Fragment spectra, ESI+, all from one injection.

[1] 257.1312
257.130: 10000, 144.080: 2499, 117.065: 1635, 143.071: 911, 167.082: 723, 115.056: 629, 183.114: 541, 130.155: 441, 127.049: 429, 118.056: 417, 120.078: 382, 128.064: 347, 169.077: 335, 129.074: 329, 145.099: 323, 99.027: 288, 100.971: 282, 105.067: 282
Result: Formula candidates: C12H21N2O2S+, score 0.35. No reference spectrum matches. Elutes at 672 s.

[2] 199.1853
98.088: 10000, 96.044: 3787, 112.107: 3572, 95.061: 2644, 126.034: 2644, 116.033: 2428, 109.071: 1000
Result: No confident formula. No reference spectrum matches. Elutes at 678 s.

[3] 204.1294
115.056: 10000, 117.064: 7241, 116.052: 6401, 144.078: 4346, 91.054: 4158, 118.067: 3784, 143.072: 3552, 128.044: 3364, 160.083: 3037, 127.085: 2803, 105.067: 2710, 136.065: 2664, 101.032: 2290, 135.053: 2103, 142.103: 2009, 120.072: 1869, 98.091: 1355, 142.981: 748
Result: Precursor loses C5H8 to 136.065. No confident formula. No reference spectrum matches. Elutes at 705 s.

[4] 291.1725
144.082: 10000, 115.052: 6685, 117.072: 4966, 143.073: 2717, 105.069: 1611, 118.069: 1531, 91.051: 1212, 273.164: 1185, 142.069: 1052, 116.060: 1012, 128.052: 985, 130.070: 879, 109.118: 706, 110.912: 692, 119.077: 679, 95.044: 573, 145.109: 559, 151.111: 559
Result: Formula candidates: C13H27N2O3S+, score 0.64. If right, neutral C13H26N2O3S, [M+H]+. If C13H27N2O3S+: fragment formulas: 273.164 C13H25N2O2S+, 151.111 C10H15O+, 142.069 C7H12NS+, 128.052 C6H10NS+, 118.069 C5H12NS+, 117.072 C6H13S+, 115.052 C9H7+, 105.069 C8H9+, 91.051 C2H7N2O2+. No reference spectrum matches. Elutes at 707 s.

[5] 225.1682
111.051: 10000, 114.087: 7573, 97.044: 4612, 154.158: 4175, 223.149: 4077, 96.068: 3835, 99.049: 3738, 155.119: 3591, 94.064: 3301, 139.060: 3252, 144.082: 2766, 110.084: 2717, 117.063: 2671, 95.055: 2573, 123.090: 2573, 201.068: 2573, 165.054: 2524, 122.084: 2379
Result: Fragments with one fitting formula: 154.158 C10H20N+. No confident formula. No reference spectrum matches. Elutes at 719 s.

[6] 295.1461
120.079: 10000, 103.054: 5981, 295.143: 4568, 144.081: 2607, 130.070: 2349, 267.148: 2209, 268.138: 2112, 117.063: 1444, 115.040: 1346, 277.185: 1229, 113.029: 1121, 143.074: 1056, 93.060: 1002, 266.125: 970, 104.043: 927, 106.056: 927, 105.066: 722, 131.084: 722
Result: Precursor loses CO to 267.148. No confident formula. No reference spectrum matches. Elutes at 722 s.

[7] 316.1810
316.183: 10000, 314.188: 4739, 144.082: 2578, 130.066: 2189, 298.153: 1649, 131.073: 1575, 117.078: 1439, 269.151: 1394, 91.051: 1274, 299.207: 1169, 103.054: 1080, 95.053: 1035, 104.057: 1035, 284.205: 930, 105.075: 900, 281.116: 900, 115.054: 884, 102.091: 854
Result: No confident formula. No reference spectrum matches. Elutes at 725 s.

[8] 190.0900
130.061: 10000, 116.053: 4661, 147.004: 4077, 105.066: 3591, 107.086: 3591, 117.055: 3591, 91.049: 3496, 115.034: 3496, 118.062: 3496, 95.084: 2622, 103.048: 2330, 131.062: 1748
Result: Fragments with one fitting formula: 103.048 C3H7N2O2+. No confident formula. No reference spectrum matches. Elutes at 735 s.

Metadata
Organism: Bacillus
MS platform: micrOTOF-Q II
Material: bacterial culture extract
Insecticidal activity class: C
Extract: ethyl acetate
Setting: marine, Antarctica
Method: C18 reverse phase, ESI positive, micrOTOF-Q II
Medium: A1 liquid medium
Project: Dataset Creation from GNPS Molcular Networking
